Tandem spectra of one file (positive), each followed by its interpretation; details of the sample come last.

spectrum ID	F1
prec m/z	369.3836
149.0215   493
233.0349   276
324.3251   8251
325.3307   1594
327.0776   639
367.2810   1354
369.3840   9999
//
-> C23H49N2O+; most likely C23H48N2O as [M+H]+. No structure assigned. Confidence 0.90. tR 6.8 min.
Chance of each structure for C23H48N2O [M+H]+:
Stearamidopropyl dimethylamine, CCCCCCCCCCCCCCCCCC(=O)NCCCN(C)C: 33%
N-[3-(dimethylamino)propyl]-16-methylheptadecanamide, CC(C)CCCCCCCCCCCCCCC(=O)NCCCN(C)C: 17%
N-[2-(dimethylamino)ethyl]-N-methyloctadecanamide, CCCCCCCCCCCCCCCCCC(=O)N(C)CCN(C)C: 4%
N-[1-(dimethylamino)propan-2-yl]octadecanamide, CCCCCCCCCCCCCCCCCC(=O)NC(C)CN(C)C: 4%
none of these: 42%
Assigned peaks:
369.3840 = precursor
324.3251 = C21H42NO+ (loss of C2H7N)

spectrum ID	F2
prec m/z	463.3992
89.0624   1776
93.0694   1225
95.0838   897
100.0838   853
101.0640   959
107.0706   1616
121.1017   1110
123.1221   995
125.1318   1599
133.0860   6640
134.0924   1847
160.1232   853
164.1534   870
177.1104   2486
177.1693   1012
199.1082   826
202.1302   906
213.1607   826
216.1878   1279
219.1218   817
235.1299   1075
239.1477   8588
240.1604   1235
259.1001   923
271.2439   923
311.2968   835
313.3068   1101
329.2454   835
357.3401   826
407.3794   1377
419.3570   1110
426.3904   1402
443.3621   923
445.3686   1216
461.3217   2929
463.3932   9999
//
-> Fragments with one fitting formula: 125.1318 C9H17+, 121.1017 C9H13+, 107.0706 C4H11O3+, 93.0694 C7H9+. tR 8.3 min.

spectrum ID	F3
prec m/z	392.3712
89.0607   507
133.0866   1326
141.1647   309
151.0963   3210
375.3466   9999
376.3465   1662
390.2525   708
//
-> C22H50NO4+; most likely C22H46O4 as [M+NH4]+. No structure assigned. Confidence 0.89. tR 8.3 min.
Chance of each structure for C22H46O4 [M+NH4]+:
2-[2-(2-hexadecoxyethoxy)ethoxy]ethanol, CCCCCCCCCCCCCCCCOCCOCCOCCO: 46%
none of these: 54%
Assigned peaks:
375.3466 = C22H47O4+ (loss of NH3)
151.0963 = C6H15O4+

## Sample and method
Study organism: Homo sapiens
Mass spectrometer: maXis
Preparation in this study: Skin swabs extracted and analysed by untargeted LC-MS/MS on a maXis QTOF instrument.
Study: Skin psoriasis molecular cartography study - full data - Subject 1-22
